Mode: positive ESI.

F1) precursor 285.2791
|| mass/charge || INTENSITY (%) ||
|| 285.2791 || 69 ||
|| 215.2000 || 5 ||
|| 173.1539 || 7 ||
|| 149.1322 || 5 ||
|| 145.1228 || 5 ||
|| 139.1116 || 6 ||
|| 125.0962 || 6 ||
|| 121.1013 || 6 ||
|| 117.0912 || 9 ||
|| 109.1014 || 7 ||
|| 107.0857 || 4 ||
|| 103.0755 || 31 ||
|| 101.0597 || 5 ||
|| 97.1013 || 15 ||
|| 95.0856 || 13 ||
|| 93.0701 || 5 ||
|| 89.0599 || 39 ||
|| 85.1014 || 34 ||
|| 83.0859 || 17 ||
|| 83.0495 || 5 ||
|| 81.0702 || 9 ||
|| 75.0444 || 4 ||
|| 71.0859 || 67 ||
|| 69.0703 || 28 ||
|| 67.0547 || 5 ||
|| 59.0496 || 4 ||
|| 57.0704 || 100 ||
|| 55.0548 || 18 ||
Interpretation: Assigned ions: 103.0755 C5H11O2+, 85.1014 C6H13+, 71.0859 C5H11+, 57.0704 C4H9+. Likely stearic acid, CCCCCCCCCCCCCCCCCC(=O)O or a close isomer (C18H36O2, [M+H]+). Class: Fatty Acyls. Confidence 0.83. Retention 28 s.
Ranked candidates for C18H36O2 [M+H]+: stearic acid, CCCCCCCCCCCCCCCCCC(=O)O 0.42 | ethyl hexadecanoate, CCCCCCCCCCCCCCCC(=O)OCC 0.06 | something else 0.52

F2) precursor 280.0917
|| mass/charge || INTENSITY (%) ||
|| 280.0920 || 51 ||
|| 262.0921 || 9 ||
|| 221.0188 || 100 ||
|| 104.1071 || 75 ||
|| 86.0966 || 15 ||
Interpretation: Assigned ions: 221.0188 C5H11NaO6P+, 104.1071 C5H14NO+. Likely Glycero-3-phosphocholine, C[N+](C)(C)CCOP(=O)([O-])OCC(O)CO (C8H20NO6P, [M+Na]+). Confidence 0.83. Retention 38 s.
Ranked candidates for C8H20NO6P [M+Na]+: Glycero-3-phosphocholine, C[N+](C)(C)CCOP(=O)([O-])OCC(O)CO 0.83 | something else 0.17

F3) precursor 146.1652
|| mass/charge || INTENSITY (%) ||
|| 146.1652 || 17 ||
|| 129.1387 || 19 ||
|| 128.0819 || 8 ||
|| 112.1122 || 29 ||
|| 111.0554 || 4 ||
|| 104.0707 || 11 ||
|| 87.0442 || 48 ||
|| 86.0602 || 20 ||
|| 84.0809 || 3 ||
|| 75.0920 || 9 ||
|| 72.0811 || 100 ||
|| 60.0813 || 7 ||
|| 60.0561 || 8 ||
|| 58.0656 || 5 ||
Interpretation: Peaks explained: 129.1387 C7H17N2+, 72.0811 C4H10N+. Likely spermidine, NCCCCNCCCN (C7H19N3, [M+H]+). Confidence 0.87. Retention 39 s.
Ranked candidates for C7H19N3 [M+H]+: spermidine, NCCCCNCCCN 0.87 | something else 0.13

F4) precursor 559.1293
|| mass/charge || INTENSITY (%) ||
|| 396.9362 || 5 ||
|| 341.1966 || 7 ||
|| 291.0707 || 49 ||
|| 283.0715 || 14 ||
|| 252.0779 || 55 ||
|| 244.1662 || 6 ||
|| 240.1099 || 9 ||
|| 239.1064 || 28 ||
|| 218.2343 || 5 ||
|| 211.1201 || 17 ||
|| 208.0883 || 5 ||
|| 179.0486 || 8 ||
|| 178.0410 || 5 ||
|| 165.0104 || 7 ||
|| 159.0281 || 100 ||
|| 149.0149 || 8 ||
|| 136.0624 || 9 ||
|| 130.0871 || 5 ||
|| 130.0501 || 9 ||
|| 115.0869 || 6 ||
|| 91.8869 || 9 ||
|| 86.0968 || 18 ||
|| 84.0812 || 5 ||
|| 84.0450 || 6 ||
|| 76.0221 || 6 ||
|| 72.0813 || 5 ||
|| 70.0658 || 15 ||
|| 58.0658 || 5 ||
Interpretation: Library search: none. No formula scored well. Retention 40 s.

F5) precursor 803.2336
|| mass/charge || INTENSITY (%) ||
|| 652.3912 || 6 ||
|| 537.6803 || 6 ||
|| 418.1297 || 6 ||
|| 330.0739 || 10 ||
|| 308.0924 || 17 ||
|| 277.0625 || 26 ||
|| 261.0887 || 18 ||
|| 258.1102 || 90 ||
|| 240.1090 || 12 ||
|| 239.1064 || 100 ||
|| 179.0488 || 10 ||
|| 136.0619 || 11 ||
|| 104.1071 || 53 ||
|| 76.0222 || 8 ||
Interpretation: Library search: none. No formula scored well. Retention 40 s.

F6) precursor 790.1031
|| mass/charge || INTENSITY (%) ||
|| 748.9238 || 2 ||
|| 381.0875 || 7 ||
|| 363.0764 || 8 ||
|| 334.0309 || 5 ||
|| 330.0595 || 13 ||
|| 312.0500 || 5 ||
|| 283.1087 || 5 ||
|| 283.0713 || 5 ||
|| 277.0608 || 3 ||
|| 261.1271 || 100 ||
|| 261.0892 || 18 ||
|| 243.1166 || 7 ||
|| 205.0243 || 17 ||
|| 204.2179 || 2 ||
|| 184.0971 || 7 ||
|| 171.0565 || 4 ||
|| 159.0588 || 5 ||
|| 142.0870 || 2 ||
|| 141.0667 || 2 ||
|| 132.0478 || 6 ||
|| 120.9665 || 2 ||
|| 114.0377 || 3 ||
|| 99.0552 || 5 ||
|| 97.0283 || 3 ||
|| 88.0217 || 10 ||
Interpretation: Main product ions: 159.0588 C6H11N2OS+, 132.0478 C5H10NOS+, 99.0552 C4H7N2O+, 88.0217 C3H6NS+. Tentatively Coenzyme a, CC(C)(COP(=O)(O)OP(=O)(O)OCC1OC(n2cnc3c(N)ncnc32)C(O)C1OP(=O)(O)O)C(O)C(=O)NCCC(=O)NCCS (C21H36N7O16P3S, [M+Na]+). Confidence 0.69. Retention 45 s.
Ranked candidates for C21H36N7O16P3S [M+Na]+: Coenzyme a, CC(C)(COP(=O)(O)OP(=O)(O)OCC1OC(n2cnc3c(N)ncnc32)C(O)C1OP(=O)(O)O)C(O)C(=O)NCCC(=O)NCCS 0.69 | CC(C)(COP(=O)(O)OP(=O)(O)OCC1OC(n2cnc3c(N)ncnc32)C(OP(=O)(O)O)C1O)C(O)C(=O)NCCC(=O)NCCS 0.03 | something else 0.28

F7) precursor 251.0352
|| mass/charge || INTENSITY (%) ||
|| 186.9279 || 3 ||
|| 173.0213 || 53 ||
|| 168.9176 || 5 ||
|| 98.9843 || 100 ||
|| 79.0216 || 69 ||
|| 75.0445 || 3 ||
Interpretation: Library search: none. Candidate ion formulas, none certain: C10H12NaO4S+, score 0.28. Retention 45 s.

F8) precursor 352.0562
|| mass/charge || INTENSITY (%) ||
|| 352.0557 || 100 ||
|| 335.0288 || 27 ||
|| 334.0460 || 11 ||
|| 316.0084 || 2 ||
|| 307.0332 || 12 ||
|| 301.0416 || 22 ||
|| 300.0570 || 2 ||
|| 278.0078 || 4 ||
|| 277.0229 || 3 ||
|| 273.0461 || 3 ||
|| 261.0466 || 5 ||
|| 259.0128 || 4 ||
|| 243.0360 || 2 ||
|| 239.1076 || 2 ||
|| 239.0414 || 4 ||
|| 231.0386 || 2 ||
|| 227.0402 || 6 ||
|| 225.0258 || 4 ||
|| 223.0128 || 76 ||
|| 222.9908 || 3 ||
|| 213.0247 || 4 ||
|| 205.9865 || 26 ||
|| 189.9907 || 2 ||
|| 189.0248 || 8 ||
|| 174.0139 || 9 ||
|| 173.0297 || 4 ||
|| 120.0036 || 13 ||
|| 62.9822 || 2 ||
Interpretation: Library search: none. No formula scored well. Mass differences fit NH3 to 335.0288, H2O to 334.0460, C5H7NO3 to 223.0128. Retention 46 s.

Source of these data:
Sample origin: Mus musculus
Instrument: Q Exactive
Preparation in this study: Pull-down with NQO1 and mouse liver extracts; non-targeted LC-MS/MS on Q Exactive.
Sample metadata: material: liver extract
Data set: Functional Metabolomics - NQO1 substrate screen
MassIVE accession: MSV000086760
